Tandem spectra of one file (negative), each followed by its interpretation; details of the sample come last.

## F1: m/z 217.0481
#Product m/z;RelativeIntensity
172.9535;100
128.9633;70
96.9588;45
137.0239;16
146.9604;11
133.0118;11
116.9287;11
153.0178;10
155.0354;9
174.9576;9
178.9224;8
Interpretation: Tentative composition C6H14ClO6-. This ion alone may not settle the call. Much of the strong signal is not assigned to this ion. The spectrum may be mixed. RT 2.5 min. Energy setting: 40.

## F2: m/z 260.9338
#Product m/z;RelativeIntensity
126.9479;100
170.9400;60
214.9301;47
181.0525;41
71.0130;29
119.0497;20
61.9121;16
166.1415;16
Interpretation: Reads as inorganic or metal-containing ion. Confidence 0.80. The spectrum may be mixed. RT 2.5 min. Energy setting: 40.

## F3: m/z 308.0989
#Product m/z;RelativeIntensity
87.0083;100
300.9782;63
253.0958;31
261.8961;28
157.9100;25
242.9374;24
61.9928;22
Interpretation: Tentative composition C11H18NO9-. Much of the strong signal is not assigned to this ion. RT 2.5 min. Energy setting: 40.

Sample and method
Organism: Triticum aestivum
Acquired on: Thermo Q Exactive HF-X Orbitrap
Preparation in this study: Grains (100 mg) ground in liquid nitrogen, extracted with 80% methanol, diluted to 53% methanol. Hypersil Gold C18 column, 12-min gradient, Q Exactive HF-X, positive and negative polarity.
Sample metadata: extract: 80% methanol; material: grain; method: negative polarity, C18; strain: Zhengmai 7698; chromatography: Reversed phase; Thermo Hypersil GOLD C18 (100 x 2.1mm, 1.9um)
Project: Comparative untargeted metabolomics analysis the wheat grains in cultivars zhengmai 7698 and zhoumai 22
